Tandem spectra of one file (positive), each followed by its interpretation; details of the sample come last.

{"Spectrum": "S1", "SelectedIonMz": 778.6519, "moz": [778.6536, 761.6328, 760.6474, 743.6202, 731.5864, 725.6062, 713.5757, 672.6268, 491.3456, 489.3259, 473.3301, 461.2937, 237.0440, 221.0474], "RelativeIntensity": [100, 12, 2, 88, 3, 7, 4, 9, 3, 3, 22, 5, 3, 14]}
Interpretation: Precursor loses NH3 to 761.6328, H2O + NH3 to 743.6202. Elutes at 8.9 min.

{"Spectrum": "S2", "SelectedIonMz": 702.6121, "moz": [702.6144, 685.5895, 383.3673, 381.3506, 369.3506, 364.2587, 339.2897, 313.2798, 311.2705, 257.2263, 243.2099, 175.1473, 161.1329, 147.1176], "RelativeIntensity": [81, 5, 100, 32, 62, 3, 5, 2, 2, 2, 3, 2, 3, 3], "annotation": ["precursor", "C48H77O2+ loss of NH3", "C28H47+", "C28H45+", "C27H45+", "", "", "", "", "", "", "", "", ""]}
Interpretation: Tentatively SE 28:1/20:5, CCC=CCC=CCC=CCC=CCC=CCCCC(=O)OC1CCC2(C)C(=CCC3C2CCC2(C)C(C(C)CCC(C)C(C)C)CCC32)C1 or a related isomer (C48H76O2, [M+NH4]+). Likely class: Steroids and steroid derivatives. (p = 0.55). Elutes at 10.5 min.
Structure candidates for C48H76O2 [M+NH4]+, most likely first: SE 28:1/20:5, CCC=CCC=CCC=CCC=CCC=CCCCC(=O)OC1CCC2(C)C(=CCC3C2CCC2(C)C(C(C)CCC(C)C(C)C)CCC32)C1 55%; something else 45%

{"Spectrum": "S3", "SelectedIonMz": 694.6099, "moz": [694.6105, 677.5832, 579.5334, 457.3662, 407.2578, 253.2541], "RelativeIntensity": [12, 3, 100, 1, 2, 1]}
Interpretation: Candidate ion formulas, none certain: C41H80N3O5+ (91% of fragment height). Elutes at 10.1 min.

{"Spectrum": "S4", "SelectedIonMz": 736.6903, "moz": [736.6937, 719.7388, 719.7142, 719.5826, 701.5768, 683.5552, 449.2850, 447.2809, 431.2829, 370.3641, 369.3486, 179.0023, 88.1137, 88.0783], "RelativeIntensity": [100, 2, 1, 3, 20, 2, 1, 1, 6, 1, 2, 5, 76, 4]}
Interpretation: Best ion formula, uncertain: C50H90NO2+. This scan alone may not settle the call. Elutes at 10.7 min.

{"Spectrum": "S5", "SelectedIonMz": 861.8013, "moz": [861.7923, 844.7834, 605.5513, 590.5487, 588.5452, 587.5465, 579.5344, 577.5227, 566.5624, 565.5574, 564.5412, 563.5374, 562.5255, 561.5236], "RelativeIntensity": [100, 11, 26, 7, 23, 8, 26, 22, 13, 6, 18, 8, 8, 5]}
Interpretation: Best ion formula, uncertain: C55H106NO5+. What was isolated is the M+1 isotope of that ion. (p = 0.79). Elutes at 10.8 min.

{"Spectrum": "S6", "SelectedIonMz": 602.5114, "moz": [602.5165, 537.2525, 171.1219, 102.1294, 88.1126, 88.0718, 60.0843], "RelativeIntensity": [100, 1, 5, 2, 43, 1, 1], "annotation": ["precursor", "", "", "", "C5H14N+", "", ""]}
Interpretation: Best ion formula, uncertain: C36H69NNaO4+. Another ion of the same compound would help confirm this. (p = 0.89). Elutes at 8.4 min.

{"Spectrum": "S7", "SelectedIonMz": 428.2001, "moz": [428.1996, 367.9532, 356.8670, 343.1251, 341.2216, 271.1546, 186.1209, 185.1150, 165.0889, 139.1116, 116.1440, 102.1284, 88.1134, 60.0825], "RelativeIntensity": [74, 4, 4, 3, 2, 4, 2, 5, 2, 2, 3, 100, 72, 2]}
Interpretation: By mass alone: 102.1284 C6H16N+, 88.1134 C5H14N+. Elutes at 12.1 min.

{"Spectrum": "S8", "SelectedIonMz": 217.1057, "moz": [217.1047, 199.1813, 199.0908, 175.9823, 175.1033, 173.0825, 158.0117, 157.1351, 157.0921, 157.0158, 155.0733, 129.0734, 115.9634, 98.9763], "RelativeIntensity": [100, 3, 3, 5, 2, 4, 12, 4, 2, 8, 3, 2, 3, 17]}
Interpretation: Unassigned. Elutes at 8.8 min.

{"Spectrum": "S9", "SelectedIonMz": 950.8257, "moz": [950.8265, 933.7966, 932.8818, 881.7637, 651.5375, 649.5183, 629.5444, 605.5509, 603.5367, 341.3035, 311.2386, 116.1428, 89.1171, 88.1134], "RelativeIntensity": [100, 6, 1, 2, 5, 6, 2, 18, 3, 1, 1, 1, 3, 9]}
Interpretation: By mass alone: 116.1428 C7H18N+, 88.1134 C5H14N+. Elutes at 10.5 min.

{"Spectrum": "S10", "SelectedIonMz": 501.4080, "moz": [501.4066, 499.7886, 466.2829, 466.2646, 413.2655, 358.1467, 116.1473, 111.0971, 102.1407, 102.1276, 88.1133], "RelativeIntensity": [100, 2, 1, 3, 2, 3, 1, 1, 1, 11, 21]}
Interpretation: By mass alone: 102.1276 C6H16N+, 88.1133 C5H14N+. Elutes at 11.1 min.

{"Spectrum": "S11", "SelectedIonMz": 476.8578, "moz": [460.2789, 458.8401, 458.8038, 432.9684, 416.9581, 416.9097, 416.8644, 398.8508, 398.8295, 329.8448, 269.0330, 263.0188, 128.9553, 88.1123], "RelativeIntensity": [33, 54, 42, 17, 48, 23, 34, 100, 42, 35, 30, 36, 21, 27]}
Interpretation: By mass alone: 88.1123 C5H14N+. Elutes at 13.2 min.

{"Spectrum": "S12", "SelectedIonMz": 427.3764, "moz": [427.3768, 345.2393, 344.9850, 340.2567, 340.2259, 340.1844, 315.2518, 297.2461, 239.1334, 185.1171, 139.1125, 121.1012, 102.1290, 88.1136], "RelativeIntensity": [100, 10, 6, 5, 13, 7, 16, 5, 5, 72, 11, 6, 19, 33], "annotation": ["precursor", "", "", "", "", "", "C18H35O4+", "", "", "C10H17O3+", "C9H15O+", "C9H13+", "", ""]}
Interpretation: C26H51O4+; most likely C26H50O4 as [M+H]+. No structure assigned. Likely class: Fatty Acyls. (p = 0.94). Elutes at 14.6 min.
Structure candidates for C26H50O4 [M+H]+, most likely first: Dioctyl sebacate, CCCCCCCCOC(=O)CCCCCCCCC(=O)OCCCCCCCC 30%; bis (2ethylhexyl) sebacate, CCCCC(CC)COC(=O)CCCCCCCCC(=O)OCC(CC)CCCC 13%; bis(6-methylheptyl) decanedioate, CC(C)CCCCCOC(=O)CCCCCCCCC(=O)OCCCCCC(C)C 3%; something else 54%

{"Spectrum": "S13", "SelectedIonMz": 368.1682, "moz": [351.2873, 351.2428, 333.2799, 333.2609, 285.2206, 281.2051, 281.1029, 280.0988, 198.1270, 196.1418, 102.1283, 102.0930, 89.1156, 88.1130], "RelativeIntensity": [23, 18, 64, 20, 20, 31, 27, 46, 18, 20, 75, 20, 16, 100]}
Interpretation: By mass alone: 102.1283 C6H16N+, 88.1130 C5H14N+. Elutes at 10.9 min.

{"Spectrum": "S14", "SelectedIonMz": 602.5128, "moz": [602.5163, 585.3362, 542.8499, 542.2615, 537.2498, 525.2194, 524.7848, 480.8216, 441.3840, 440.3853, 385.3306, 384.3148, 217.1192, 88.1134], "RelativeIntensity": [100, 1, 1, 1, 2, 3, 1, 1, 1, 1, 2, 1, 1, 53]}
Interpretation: Candidate ion formulas, none certain: C38H68NO4+ (53% of fragment height). By mass alone: 88.1134 C5H14N+. Elutes at 13.9 min.

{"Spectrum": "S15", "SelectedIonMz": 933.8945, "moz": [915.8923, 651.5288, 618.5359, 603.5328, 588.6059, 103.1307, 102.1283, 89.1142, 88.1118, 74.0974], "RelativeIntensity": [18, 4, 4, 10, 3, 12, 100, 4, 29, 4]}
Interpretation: Precursor loses H2O to 915.8923. By mass alone: 102.1283 C6H16N+, 88.1118 C5H14N+. Elutes at 10.4 min.

{"Spectrum": "S16", "SelectedIonMz": 891.8145, "moz": [891.8128, 874.7943, 873.8686, 618.5515, 609.5449, 607.5255, 605.5441, 604.5376, 603.5319, 594.5541, 592.5378, 591.5346, 578.5223, 577.5190], "RelativeIntensity": [100, 2, 1, 1, 2, 1, 1, 16, 10, 1, 26, 13, 1, 1], "annotation": ["precursor", "C55H104NO6+ loss of NH3", "", "", "C38H73O5+", "", "", "", "", "", "", "", "", ""]}
Interpretation: Best ion formula, uncertain: C55H107N2O6+. This scan alone may not settle the call. (p = 0.74). Elutes at 10.6 min.

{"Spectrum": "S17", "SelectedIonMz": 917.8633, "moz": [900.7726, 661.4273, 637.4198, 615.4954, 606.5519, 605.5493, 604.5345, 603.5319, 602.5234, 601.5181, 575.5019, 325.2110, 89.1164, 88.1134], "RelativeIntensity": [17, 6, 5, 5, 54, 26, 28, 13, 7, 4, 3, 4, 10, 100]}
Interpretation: Best ion formula, uncertain: C59H114NO5+. What was isolated is the M+1 isotope of that ion. (p = 0.52). Elutes at 10.1 min.

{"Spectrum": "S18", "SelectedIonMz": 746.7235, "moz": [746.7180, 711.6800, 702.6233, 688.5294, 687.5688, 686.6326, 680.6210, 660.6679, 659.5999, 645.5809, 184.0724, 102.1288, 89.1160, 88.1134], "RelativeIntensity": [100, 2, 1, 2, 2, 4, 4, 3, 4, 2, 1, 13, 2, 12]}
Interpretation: By mass alone: 102.1288 C6H16N+, 88.1134 C5H14N+. Elutes at 9.3 min.

{"Spectrum": "S19", "SelectedIonMz": 429.3734, "moz": [429.3709, 411.3521, 401.3432, 383.3597, 247.1780, 219.1423, 205.1261, 191.1073, 177.0914, 165.0908, 163.1097, 149.0973, 102.1280, 88.1127], "RelativeIntensity": [100, 3, 2, 3, 1, 2, 3, 4, 2, 18, 4, 2, 4, 2], "annotation": ["precursor", "", "C27H45O2+ loss of C2H4", "", "", "", "", "C12H15O2+", "C11H13O2+", "C10H13O2+", "", "C10H13O+", "", ""]}
Interpretation: Best ion formula, uncertain: C29H49O2+. (p = 0.90). Elutes at 9.8 min.

{"Spectrum": "S20", "SelectedIonMz": 932.7642, "moz": [932.7647, 915.7398, 914.8298, 850.6915, 647.5029, 635.4999, 633.4796, 623.5007, 611.4997, 610.5927, 601.5189, 587.4989, 337.2708, 311.2372], "RelativeIntensity": [100, 4, 7, 11, 4, 3, 1, 1, 2, 1, 1, 15, 1, 1], "annotation": ["precursor", "C60H99O6+ loss of NH3", "", "C54H92NO6+ loss of C6H10", "C43H67O4+", "C42H67O4+", "", "C41H67O4+", "C40H67O4+", "C42H76NO+", "C39H69O4+", "", "", "C22H31O+"]}
Interpretation: The ion is C60H102NO6+. Likely class: Glycerolipids. (p = 0.91). Elutes at 9.9 min.

{"Spectrum": "S21", "SelectedIonMz": 834.7829, "moz": [834.7882, 817.7631, 774.5748, 589.5562, 577.5198, 575.5002, 563.5366, 561.5203, 549.4827, 537.5224, 535.5074, 533.4958, 345.2108, 184.0742], "RelativeIntensity": [100, 15, 10, 4, 7, 16, 16, 79, 2, 70, 20, 2, 3, 2], "annotation": ["precursor", "C53H101O5+ loss of NH3", "", "C39H73O3+", "C37H69O4+", "", "C37H71O3+", "", "", "C35H69O3+", "C35H67O3+", "", "", ""]}
Interpretation: Best ion formula, uncertain: C53H104NO5+. Likely class: Glycerolipids. This scan alone may not settle the call. (p = 0.87). Elutes at 10.7 min.

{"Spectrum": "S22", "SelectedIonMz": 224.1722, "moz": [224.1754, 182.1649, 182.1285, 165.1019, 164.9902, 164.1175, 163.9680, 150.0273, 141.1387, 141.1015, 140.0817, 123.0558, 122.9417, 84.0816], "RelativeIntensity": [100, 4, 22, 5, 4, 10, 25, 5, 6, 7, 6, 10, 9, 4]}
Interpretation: By mass alone: 141.1387 C8H17N2+, 84.0816 C5H10N+. Possible markers: 84.0816 (lysine or pipecolate immonium). Elutes at 13.1 min.

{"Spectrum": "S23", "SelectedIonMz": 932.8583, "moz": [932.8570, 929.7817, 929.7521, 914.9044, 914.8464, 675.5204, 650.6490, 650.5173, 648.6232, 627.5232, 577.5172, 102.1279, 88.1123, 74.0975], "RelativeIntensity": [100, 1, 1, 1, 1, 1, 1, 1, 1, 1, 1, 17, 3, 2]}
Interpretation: By mass alone: 102.1279 C6H16N+, 88.1123 C5H14N+, 74.0975 C4H12N+. Elutes at 10.4 min.

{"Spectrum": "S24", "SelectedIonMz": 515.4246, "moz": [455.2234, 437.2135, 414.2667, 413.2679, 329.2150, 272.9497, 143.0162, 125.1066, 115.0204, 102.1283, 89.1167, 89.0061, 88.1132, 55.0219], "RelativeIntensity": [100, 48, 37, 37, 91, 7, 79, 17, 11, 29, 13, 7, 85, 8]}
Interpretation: By mass alone: 102.1283 C6H16N+, 88.1132 C5H14N+. Elutes at 14.7 min.

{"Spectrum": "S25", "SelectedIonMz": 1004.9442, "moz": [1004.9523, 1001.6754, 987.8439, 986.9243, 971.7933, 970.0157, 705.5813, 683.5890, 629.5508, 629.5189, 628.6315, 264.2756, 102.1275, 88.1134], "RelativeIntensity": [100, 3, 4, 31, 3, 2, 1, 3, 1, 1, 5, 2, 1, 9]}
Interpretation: Best ion formula, uncertain: C64H124NO6+. What was isolated is the M+2 isotope of that ion. (p = 0.54). Elutes at 11.0 min.

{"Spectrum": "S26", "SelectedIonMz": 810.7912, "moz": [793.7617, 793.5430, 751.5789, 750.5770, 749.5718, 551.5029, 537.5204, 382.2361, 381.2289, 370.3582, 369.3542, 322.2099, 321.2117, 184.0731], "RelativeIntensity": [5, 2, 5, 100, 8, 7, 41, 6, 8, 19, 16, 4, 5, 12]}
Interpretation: The ion is C51H104NO5+. This scan alone may not settle the call. Elutes at 10.9 min.

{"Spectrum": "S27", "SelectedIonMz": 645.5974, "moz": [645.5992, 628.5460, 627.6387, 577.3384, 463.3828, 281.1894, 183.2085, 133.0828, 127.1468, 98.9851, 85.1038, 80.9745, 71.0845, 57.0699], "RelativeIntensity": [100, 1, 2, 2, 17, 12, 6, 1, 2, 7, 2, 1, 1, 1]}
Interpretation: Best ion formula, uncertain: C39H82O4P+. This scan alone may not settle the call. Elutes at 9.2 min.

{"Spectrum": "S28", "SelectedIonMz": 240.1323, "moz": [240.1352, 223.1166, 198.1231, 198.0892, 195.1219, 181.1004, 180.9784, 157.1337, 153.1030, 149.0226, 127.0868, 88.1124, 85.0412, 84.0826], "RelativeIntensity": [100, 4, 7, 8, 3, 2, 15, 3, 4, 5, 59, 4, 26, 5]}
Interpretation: Precursor loses C2H2O to 198.1231. By mass alone: 88.1124 C5H14N+. Elutes at 14.1 min.

{"Spectrum": "S29", "SelectedIonMz": 604.3810, "moz": [604.3823, 587.5817, 587.3591, 531.2880, 475.2332, 313.1578, 263.1622, 219.1362, 214.1535, 207.1016, 177.1283, 163.0781, 121.0661, 88.1131], "RelativeIntensity": [100, 2, 2, 5, 12, 2, 31, 2, 1, 16, 14, 2, 1, 2], "annotation": ["precursor", "", "C34H51O8+ loss of NH3", "", "C26H35O8+", "C23H21O+", "", "", "", "C12H15O3+", "C12H17O+", "", "C8H9O+", ""]}
Interpretation: The ion is C34H54NO8+. Likely class: Benzene and substituted derivatives. (p = 0.98). Elutes at 9.2 min.

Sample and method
Source: Homo sapiens
Study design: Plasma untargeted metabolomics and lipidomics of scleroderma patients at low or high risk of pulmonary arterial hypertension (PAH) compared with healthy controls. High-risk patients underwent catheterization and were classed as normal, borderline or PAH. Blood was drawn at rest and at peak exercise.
Material: plasma
Clinical group: scleroderma with PAH
Method: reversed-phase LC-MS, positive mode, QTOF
Treatment: rest
Data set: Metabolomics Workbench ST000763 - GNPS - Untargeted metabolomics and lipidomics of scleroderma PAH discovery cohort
